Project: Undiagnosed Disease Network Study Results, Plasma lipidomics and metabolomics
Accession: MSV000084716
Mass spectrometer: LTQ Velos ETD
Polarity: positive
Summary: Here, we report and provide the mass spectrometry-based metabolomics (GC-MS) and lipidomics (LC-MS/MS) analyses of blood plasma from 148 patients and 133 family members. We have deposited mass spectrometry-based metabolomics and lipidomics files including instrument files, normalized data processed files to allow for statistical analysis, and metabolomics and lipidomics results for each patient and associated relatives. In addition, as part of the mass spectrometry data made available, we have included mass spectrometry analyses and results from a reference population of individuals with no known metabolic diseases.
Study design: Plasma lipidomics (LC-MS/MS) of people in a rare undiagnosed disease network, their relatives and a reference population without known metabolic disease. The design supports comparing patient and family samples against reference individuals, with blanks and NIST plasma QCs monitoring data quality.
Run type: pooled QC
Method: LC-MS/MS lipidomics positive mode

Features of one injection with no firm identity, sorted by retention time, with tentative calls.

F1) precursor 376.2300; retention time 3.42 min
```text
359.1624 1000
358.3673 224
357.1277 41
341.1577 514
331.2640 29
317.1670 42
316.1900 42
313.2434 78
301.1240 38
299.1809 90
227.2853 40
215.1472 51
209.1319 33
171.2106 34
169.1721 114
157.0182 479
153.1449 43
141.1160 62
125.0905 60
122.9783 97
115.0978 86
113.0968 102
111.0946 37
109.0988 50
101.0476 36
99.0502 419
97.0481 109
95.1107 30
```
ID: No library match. No formula scored well. Low-mass fragments fit 115.0978 C4H11N4+, 113.0968 C7H13O+.

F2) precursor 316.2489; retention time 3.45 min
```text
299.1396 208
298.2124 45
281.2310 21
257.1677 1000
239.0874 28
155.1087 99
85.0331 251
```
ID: Ion formula C17H34NO4+; adduct and structure open. This scan alone may not settle the call. Some main peaks are unassigned, so the spectrum may be mixed.

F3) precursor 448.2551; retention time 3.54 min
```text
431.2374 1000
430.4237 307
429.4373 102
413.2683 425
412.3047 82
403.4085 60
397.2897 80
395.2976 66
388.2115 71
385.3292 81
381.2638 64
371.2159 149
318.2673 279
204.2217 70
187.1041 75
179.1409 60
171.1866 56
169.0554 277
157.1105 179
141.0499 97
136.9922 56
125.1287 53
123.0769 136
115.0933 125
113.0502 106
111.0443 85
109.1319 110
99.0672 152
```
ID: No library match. No formula scored well. Low-mass fragments fit 171.1866 C10H23N2+, 111.0443 C6H7O2+.

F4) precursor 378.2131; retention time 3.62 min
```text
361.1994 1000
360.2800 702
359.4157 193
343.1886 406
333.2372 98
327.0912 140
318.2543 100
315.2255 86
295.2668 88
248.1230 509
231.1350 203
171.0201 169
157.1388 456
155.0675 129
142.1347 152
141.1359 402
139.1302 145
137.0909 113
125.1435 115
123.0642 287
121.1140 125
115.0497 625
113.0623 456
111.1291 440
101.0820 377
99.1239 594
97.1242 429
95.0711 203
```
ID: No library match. No formula scored well. Low-mass fragments fit 115.0497 C4H7N2O2+, 101.0820 C3H9N4+.

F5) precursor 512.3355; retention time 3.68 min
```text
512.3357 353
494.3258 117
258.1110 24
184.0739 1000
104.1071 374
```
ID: Tentatively the lipid LPC 16:0;O (C24H50NO8P, [M+H]+). Estimated probability 0.99.

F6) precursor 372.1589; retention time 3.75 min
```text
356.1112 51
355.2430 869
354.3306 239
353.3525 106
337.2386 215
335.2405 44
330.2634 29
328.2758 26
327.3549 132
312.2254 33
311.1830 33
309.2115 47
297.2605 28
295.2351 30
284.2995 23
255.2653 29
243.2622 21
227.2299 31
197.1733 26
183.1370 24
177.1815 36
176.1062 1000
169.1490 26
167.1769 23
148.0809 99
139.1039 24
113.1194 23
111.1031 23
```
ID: Tentative composition C19H23ClN5O+. This scan alone may not settle the call.

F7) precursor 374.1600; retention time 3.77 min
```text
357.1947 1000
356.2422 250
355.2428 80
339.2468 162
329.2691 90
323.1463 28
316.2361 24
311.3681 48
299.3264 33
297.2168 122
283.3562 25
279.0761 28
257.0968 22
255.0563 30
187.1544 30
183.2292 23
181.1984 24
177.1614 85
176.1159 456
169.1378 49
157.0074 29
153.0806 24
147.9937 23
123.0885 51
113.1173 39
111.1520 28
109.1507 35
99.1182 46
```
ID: Tentative composition C20H24NO6+. This scan alone may not settle the call.

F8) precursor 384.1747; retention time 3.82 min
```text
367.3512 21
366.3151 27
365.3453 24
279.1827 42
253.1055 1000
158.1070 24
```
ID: [M+H]+ of C21H25N3O2S, probably Quetiapine, OCCOCCN1CCN(C2=Nc3ccccc3Sc3ccccc32)CC1. This scan alone may not settle the call. Estimated probability 0.77.
Structure candidates for C21H25N3O2S [M+H]+, most likely first: Quetiapine, OCCOCCN1CCN(C2=Nc3ccccc3Sc3ccccc32)CC1: 0.77 | not listed: 0.23

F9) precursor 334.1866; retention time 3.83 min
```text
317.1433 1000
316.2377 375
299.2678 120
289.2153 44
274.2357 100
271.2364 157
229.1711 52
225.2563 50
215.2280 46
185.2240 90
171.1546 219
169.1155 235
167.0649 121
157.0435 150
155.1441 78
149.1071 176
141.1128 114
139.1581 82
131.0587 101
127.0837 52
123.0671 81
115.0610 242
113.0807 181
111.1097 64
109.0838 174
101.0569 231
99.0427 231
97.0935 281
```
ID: Ion formula C15H28NO7+; adduct and structure open. This scan alone may not settle the call. Some main peaks are unassigned, so the spectrum may be mixed.

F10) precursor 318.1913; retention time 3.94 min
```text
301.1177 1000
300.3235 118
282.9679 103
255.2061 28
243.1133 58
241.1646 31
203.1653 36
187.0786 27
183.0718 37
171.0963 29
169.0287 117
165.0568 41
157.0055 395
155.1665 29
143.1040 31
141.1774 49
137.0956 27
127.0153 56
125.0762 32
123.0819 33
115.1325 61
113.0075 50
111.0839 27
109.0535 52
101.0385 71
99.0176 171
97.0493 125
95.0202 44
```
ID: Ion formula C15H28NO6+; adduct and structure open. This scan alone may not settle the call. Some main peaks are unassigned, so the spectrum may be mixed.

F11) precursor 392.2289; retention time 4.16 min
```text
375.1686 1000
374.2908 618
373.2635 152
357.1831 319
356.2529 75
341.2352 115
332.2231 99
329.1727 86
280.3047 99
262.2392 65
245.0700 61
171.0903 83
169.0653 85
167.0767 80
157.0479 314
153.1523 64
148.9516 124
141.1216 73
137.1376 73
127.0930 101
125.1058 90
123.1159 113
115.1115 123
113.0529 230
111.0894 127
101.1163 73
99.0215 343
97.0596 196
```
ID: Tentative composition C18H34NO8+. This scan alone may not settle the call. Some main peaks are unassigned, so the spectrum may be mixed.

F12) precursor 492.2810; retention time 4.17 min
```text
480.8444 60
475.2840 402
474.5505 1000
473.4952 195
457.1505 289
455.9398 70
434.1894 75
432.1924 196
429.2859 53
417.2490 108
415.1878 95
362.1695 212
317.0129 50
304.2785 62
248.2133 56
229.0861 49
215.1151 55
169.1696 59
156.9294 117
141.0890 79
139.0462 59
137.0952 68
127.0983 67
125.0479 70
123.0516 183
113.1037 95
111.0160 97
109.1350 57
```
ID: Ion formula C23H42NO10+; adduct and structure open. This scan alone may not settle the call. Some main peaks are unassigned, so the spectrum may be mixed.

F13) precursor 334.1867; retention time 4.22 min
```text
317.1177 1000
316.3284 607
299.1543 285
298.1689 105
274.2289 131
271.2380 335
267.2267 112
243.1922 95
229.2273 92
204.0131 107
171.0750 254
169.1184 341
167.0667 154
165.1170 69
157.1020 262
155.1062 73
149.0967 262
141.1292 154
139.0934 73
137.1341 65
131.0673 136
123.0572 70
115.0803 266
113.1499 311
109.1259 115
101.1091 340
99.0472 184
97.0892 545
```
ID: Ion formula C15H28NO7+; adduct and structure open. This scan alone may not settle the call. Some main peaks are unassigned, so the spectrum may be mixed.

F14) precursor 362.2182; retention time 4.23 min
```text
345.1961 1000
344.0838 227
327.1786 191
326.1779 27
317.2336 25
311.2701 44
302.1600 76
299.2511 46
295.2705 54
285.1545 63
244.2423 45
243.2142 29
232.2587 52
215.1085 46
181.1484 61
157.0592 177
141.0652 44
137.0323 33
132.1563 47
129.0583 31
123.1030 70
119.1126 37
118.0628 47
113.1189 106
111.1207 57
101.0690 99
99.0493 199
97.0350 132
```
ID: Ion formula C17H32NO7+; adduct and structure open. This scan alone may not settle the call.

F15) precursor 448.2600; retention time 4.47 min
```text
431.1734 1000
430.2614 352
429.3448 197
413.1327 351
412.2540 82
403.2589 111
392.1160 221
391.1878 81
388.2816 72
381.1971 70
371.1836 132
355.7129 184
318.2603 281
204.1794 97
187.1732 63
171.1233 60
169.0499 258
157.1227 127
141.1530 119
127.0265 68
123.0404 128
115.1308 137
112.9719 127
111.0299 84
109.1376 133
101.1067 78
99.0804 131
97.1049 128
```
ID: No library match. No formula scored well. Low-mass fragments fit 157.1227 C9H17O2+, 101.1067 C5H13N2+.
